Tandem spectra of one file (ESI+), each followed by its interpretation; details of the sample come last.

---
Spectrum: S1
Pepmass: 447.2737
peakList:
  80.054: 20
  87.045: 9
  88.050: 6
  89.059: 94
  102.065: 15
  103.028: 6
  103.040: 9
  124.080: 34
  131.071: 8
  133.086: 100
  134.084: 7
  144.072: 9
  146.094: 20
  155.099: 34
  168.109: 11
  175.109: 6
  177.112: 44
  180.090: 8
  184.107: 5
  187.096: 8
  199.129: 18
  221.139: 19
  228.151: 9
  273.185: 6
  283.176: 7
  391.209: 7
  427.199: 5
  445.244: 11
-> Tentative composition C26H39O6+. This scan alone may not settle the call. Eluted at 3.6 min.
Annotated peaks: m/z 391.209 C22H31O6+ (loss of C4H8); m/z 187.096 C9H15O4+; m/z 131.071 C6H11O3+

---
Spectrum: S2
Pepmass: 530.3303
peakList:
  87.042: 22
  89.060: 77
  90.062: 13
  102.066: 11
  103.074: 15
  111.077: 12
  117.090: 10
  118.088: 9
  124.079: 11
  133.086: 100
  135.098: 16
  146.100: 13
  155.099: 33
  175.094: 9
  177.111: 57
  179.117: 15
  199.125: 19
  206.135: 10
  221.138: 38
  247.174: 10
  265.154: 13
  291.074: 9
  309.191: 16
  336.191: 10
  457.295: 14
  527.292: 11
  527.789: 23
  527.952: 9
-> Tentative composition C27H48NO9+. This scan alone may not settle the call. Eluted at 3.6 min.
Annotated peaks: m/z 309.191 C14H29O7+; m/z 221.138 C10H21O5+; m/z 133.086 C6H13O3+; m/z 117.090 C6H13O2+; m/z 103.074 C5H11O2+; m/z 89.060 C4H9O2+

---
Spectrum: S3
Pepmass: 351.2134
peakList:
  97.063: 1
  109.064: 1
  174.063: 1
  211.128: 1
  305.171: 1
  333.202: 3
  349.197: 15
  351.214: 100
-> Ion C18H32NaO5+, likely [M+Na]+ of C18H32O5; structure open. Eluted at 3.6 min.

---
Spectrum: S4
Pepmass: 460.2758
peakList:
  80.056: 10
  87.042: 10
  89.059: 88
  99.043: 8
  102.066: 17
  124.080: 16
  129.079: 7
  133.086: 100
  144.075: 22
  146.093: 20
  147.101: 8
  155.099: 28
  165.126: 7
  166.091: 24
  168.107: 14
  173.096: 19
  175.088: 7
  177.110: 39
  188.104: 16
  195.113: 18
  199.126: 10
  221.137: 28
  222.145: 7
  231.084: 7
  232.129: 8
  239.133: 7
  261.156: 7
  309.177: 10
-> By mass alone: 133.086 C6H13O3+, 102.066 C3H8N3O+, 89.059 C4H9O2+. Eluted at 3.6 min.

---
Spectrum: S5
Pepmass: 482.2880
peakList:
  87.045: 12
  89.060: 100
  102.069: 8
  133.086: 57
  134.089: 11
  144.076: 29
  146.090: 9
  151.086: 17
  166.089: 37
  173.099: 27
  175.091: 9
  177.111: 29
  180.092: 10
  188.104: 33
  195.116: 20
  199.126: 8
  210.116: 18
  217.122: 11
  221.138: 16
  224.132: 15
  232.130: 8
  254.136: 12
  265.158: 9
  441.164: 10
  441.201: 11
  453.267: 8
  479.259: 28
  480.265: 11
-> Tentative composition C29H40NO5+. Eluted at 3.6 min.
Annotated peaks: m/z 265.158 C19H21O+; m/z 217.122 C14H17O2+; m/z 195.116 C15H15+; m/z 180.092 C14H12+•

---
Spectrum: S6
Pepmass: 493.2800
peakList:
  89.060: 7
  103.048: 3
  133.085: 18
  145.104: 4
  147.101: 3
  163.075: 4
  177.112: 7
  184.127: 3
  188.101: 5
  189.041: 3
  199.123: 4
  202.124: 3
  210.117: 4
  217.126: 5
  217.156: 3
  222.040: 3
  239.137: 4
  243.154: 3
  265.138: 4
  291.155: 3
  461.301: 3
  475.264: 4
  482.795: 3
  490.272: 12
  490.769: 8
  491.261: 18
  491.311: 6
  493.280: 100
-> Tentative composition C27H41O8+. Eluted at 3.6 min.

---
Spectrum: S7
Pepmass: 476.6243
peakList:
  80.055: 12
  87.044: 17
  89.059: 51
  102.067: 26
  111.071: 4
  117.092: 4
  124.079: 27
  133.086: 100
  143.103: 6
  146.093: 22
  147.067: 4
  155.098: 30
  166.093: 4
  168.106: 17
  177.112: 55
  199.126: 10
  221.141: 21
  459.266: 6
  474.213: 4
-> By mass alone: 133.086 C6H13O3+, 89.059 C4H9O2+, 87.044 C4H7O2+. Eluted at 3.6 min.

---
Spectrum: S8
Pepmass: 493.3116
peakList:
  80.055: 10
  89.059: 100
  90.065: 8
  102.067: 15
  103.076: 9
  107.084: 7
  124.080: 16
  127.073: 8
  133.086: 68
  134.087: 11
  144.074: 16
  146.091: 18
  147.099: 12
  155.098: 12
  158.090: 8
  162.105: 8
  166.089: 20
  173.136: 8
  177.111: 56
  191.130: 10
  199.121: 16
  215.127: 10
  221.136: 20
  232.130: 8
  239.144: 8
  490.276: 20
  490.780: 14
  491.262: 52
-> By mass alone: 133.086 C6H13O3+, 89.059 C4H9O2+. Eluted at 3.6 min.

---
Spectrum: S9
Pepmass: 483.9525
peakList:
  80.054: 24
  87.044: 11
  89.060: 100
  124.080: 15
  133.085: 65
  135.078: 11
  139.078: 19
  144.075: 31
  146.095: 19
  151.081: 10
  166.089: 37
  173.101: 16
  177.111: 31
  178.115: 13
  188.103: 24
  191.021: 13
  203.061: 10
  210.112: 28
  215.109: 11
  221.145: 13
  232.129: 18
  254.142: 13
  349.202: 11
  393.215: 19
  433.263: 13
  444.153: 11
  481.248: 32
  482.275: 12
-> By mass alone: 146.095 C10H12N+, 89.060 C4H9O2+, 87.044 C4H7O2+. Eluted at 3.6 min.

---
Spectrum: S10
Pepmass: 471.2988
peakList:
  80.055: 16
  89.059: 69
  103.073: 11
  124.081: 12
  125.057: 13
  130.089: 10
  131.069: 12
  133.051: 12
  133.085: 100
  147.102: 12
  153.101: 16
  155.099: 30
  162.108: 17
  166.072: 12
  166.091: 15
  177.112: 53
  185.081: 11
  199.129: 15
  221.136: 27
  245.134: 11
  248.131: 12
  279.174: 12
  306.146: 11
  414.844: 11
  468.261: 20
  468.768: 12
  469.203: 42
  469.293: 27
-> By mass alone: 166.072 C6H8N5O+, 133.085 C6H13O3+, 89.059 C4H9O2+. Eluted at 3.6 min.

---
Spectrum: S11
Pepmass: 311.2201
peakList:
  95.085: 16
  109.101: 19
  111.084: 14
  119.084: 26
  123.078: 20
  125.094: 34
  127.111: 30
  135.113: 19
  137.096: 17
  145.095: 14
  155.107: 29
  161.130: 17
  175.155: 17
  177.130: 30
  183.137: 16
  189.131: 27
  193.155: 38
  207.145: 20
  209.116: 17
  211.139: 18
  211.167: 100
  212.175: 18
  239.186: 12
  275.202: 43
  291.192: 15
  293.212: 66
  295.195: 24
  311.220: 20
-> The ion is C18H31O4+. This scan alone may not settle the call. Some main peaks are unassigned, so the spectrum may be mixed. Eluted at 3.6 min.

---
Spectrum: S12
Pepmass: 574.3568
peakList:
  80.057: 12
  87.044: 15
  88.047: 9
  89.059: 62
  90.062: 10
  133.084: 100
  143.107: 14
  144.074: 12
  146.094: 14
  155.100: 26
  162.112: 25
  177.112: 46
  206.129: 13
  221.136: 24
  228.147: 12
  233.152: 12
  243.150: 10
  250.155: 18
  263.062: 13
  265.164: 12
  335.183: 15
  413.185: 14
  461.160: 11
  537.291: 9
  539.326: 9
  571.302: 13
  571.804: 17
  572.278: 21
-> Tentative composition C29H52NO10+. This scan alone may not settle the call. Eluted at 3.7 min.

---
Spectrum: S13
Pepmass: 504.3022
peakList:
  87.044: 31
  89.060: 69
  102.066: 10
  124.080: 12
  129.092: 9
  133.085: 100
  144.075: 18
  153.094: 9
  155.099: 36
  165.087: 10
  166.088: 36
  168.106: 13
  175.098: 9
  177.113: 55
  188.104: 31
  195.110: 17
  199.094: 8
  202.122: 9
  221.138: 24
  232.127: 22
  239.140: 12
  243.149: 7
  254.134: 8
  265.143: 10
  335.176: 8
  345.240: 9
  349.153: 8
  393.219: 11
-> Tentative composition C21H46NO12+. This scan alone may not settle the call. Eluted at 3.7 min.
Annotated peaks: m/z 265.143 C15H21O4+; m/z 221.138 C10H21O5+; m/z 202.122 C13H16NO+; m/z 133.085 C6H13O3+; m/z 89.060 C4H9O2+; m/z 87.044 C4H7O2+

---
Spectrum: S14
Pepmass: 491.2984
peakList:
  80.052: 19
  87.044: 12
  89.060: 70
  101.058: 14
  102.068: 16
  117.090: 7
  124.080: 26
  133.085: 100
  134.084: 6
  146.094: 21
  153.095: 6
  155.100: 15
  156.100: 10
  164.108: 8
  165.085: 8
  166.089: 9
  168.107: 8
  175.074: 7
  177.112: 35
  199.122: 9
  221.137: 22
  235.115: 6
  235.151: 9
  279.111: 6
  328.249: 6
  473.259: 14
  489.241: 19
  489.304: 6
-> Tentative composition C28H43O7+. This scan alone may not settle the call. Eluted at 3.7 min.
Annotated peaks: m/z 175.074 C11H11O2+; m/z 117.090 C6H13O2+; m/z 87.044 C4H7O2+

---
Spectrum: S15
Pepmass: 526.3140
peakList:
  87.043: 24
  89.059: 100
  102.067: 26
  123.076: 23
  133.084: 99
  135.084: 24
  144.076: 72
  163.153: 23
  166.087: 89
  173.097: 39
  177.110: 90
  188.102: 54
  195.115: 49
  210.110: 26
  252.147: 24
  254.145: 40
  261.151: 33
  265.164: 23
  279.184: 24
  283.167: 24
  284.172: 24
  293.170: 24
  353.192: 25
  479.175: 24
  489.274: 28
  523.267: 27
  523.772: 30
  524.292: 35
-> By mass alone: 144.076 C5H10N3O2+, 89.059 C4H9O2+, 87.043 C4H7O2+. Eluted at 3.7 min.

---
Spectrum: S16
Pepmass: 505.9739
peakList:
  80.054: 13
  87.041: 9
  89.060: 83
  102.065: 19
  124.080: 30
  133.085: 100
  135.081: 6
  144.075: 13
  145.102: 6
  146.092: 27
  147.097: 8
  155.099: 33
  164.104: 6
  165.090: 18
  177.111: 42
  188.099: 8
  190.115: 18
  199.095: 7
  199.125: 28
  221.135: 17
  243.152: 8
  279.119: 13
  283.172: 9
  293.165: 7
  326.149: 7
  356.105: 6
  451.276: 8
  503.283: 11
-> By mass alone: 146.092 C5H12N3O2+, 102.065 C3H8N3O+, 89.060 C4H9O2+. Eluted at 3.7 min.

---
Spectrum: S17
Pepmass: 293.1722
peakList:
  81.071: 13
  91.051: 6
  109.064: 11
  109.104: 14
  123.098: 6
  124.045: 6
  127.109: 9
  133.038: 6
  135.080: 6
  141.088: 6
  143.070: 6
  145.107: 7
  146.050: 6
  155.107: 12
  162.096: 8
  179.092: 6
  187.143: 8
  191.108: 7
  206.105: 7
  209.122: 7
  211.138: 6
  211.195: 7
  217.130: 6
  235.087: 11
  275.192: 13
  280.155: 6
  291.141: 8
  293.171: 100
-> Tentative composition C15H26NaO4+. This scan alone may not settle the call. Eluted at 3.7 min.

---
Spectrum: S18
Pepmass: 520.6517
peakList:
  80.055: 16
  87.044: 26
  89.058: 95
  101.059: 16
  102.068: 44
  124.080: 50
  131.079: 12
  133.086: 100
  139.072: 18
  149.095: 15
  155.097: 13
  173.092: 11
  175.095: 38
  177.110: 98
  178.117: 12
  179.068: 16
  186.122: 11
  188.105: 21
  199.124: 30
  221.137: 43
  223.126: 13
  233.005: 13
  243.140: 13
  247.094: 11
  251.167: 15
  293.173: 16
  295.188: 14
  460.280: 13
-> By mass alone: 173.092 C7H13N2O3+, 133.086 C6H13O3+, 101.059 C5H9O2+, 87.044 C4H7O2+. Eluted at 3.7 min.

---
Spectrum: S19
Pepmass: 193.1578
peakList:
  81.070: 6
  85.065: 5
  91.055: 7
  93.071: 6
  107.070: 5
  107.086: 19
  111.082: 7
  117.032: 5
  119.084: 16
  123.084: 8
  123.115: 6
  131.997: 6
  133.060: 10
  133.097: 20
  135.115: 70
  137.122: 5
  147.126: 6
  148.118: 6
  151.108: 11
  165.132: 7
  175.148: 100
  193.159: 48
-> The ion is C13H21O+. This scan alone may not settle the call. Eluted at 3.7 min.
